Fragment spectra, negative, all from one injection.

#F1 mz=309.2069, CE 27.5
309.2070:999[precursor] 292.1991:68 291.1964:741 273.1855:30 263.2022:33[C17H27O2- loss of CH2O2] 247.2061:64 223.1338:30 211.1340:94[C12H19O3- loss of C6H10O] 209.1545:122[C13H21O2-] 198.1216:31 197.1184:499[C11H17O3-] 195.1393:38[C12H19O2-] 181.1237:37[C11H17O2-] 169.1234:30[C10H17O2-] 165.1285:53[C11H17O-] 152.0845:68 151.0763:62[C9H11O2-] 151.0406:45[C8H7O3-] 111.0815:135[C7H11O-]
Assignment: Composition C18H29O4-; not identified further.

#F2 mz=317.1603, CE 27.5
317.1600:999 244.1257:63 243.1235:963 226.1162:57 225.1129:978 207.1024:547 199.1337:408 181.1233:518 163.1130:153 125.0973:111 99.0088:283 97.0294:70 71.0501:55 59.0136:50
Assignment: Composition C15H25O7-; not identified further.

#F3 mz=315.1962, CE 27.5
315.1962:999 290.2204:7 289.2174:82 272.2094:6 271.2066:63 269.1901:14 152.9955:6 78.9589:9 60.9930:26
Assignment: Composition C20H27O3-; not identified further.

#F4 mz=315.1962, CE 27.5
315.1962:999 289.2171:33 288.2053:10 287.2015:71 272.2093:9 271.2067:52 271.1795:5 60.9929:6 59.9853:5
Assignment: Composition C20H27O3-; not identified further.

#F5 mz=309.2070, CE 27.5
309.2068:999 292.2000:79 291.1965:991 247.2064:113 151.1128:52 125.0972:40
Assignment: Composition C18H29O4-; not identified further.

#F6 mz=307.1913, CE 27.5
307.1913:999[precursor] 290.1849:26 289.1806:299 279.1964:25 271.1698:20 263.2020:61[C17H27O2- loss of CO2] 245.1908:195 213.1133:70[C11H17O4- loss of C7H10] 209.1545:39[C13H21O2- loss of C5H6O2] 200.1050:60 199.0972:222 191.1445:21[C13H19O-] 181.1234:23[C11H17O2-] 171.1026:66[C9H15O3-] 137.0971:72[C9H13O-] 125.0972:124[C8H13O-] 123.0815:40[C8H11O-] 119.0864:60[C9H11-] 107.0866:223[C8H11-] 97.0657:32[C6H9O-] 59.0136:28[C2H3O2-] 57.0345:23[C3H5O-]
Assignment: Composition C18H27O4-; not identified further. Class: Fatty Acyls.

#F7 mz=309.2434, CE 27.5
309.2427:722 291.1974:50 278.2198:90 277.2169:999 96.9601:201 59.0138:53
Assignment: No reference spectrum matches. Formula: undetermined. Mass differences fit CH4O to 277.2169. Low-mass fragments fit 59.0138 C2H3O2-.

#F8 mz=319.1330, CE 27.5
319.1376:127[precursor] 278.1256:46 277.1226:999 259.1114:155 229.1012:51 217.1192:189[C9H17N2O4-] 199.1087:95[C9H15N2O3-] 189.0702:62[C7H13N2O2S-] 146.0822:787[C6H12NO3-] 130.0332:310[C5H8NOS-] 129.0667:88[C5H9N2O2-] 128.0717:355[C6H10NO2-] 118.0332:41[C4H8NOS-] 99.0450:69[C5H7O2-] 87.0562:51[C3H7N2O-] 71.0502:185[C4H7O-] 71.0137:57[C3H3O2-] 70.0297:301[C3H4NO-] 61.9882:61 59.0138:848[C2H3O2-] 58.0297:68[C2H4NO-]
Assignment: Composition C13H23N2O5S-; not identified further. Class: Carboxylic acids and derivatives.

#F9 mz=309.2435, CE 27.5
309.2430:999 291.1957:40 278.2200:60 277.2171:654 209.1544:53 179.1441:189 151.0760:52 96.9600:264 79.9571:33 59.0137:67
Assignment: Composition C19H33O3-; not identified further.

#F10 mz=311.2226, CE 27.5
311.2226:999[precursor] 293.2122:61 275.2003:10 267.2337:9[C17H31O2- loss of CO2] 265.2155:15 250.1074:7 249.2216:18 200.1051:20 171.1023:11 167.1077:7[C10H15O2-] 155.1441:16[C10H19O-] 153.0920:12[C9H13O2-] 141.1285:16[C9H17O-] 141.0925:15[C8H13O2-] 139.1131:15[C9H15O-] 125.1049:7 125.0975:34[C8H13O-] 123.0816:7[C8H11O-] 97.0661:6[C6H9O-] 69.9942:30 57.0343:9[C3H5O-]
Assignment: Composition C18H31O4-; not identified further. Class: Fatty Acyls.

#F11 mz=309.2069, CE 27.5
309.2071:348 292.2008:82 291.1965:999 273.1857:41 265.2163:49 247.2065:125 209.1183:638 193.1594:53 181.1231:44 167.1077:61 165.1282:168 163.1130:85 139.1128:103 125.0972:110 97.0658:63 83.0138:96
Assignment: Composition C18H29O4-; not identified further.

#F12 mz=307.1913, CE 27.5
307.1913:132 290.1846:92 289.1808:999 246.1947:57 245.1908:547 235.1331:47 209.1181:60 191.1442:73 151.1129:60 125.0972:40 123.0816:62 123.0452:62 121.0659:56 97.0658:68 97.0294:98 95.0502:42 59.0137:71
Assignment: Composition C18H27O4-; not identified further.

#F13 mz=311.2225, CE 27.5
311.2225:999[precursor] 294.2144:13 293.2119:186 275.2007:24 211.1340:161[C12H19O3-] 201.1126:17 199.1332:46 197.1179:86 193.1229:29 185.1177:24 183.1388:14[C11H19O2-] 181.1235:36[C11H17O2-] 171.1026:103[C9H15O3-] 169.1231:14[C10H17O2-] 151.1130:12[C10H15O-] 139.1127:29[C9H15O-] 129.0921:50[C7H13O2-] 113.0972:26[C7H13O-] 99.0814:27[C6H11O-] 97.0662:11[C6H9O-] 59.0138:17[C2H3O2-] 57.0345:10[C3H5O-]
Assignment: Composition C18H31O4-; not identified further.

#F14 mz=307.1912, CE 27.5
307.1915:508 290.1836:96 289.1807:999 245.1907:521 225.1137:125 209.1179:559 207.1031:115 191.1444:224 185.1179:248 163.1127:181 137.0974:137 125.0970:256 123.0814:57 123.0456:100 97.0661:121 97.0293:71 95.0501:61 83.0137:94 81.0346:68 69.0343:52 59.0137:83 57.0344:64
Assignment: Composition C18H27O4-; not identified further.

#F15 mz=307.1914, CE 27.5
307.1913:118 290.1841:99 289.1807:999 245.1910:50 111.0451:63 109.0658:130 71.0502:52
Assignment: Composition C18H27O4-; not identified further.

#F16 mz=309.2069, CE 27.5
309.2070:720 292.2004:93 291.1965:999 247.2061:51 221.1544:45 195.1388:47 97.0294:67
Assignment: Composition C18H29O4-; not identified further.

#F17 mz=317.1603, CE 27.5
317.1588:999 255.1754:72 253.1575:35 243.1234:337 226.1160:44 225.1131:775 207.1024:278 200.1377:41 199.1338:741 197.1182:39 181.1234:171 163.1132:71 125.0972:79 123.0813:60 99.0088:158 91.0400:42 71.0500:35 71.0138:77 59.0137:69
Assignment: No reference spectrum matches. Formula: undetermined. Low-mass fragments fit 163.1132 C11H15O-, 125.0972 C8H13O-, 99.0088 C4H3O3-, 91.0400 C3H7O3-, 71.0138 C3H3O2-, 59.0137 C2H3O2-.

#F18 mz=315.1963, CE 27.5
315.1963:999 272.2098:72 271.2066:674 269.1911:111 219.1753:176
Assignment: Composition C20H27O3-; not identified further.

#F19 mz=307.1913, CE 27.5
307.1909:999[precursor] 289.1807:576 263.2010:88 245.1908:375 211.1338:84[C12H19O3- loss of C6H8O] 209.1181:771 191.1433:75 191.1071:149 181.1231:480[C11H17O2-] 179.1080:159[C11H15O2-] 165.1283:282[C11H17O-] 163.1128:90[C11H15O-] 155.1077:142[C9H15O2-] 151.1127:371[C10H15O-] 137.0967:75[C9H13O-] 125.0972:94[C8H13O-] 111.0815:114[C7H11O-] 103.0400:70[C4H7O3-] 97.0658:193[C6H9O-] 71.0138:242[C3H3O2-] 59.0137:164[C2H3O2-] 57.0344:152[C3H5O-]
Assignment: Composition C18H27O4-; not identified further.

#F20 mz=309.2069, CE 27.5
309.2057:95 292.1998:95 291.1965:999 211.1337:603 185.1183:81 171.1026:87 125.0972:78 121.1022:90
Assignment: Composition C18H29O4-; not identified further.

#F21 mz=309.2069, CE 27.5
309.2066:999[precursor] 292.1996:123 291.1964:987 265.2171:125 263.2016:43[C17H27O2- loss of CH2O2] 247.2078:78[C17H27O- loss of CH2O3] 193.1231:266[C12H17O2-] 171.1026:537[C9H15O3-] 167.1076:51[C10H15O2-] 155.1078:471[C9H15O2-] 153.0923:102[C9H13O2-] 151.1126:45[C10H15O-] 139.1127:94[C9H15O-] 137.0972:515[C9H13O-] 127.1126:48[C8H15O-] 125.0969:53[C8H13O-] 99.0816:75[C6H11O-] 84.0217:104 83.0502:277[C5H7O-] 80.0269:89
Assignment: Composition C18H29O4-; not identified further.

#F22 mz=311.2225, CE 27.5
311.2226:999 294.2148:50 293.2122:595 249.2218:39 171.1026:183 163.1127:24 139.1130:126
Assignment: Composition C18H31O4-; not identified further.

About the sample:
Organism listed for the study: Canna indica
MS platform: Q Exactive
Project: Reference metabolome of Canna indica, several tissues, redundant spectra removed
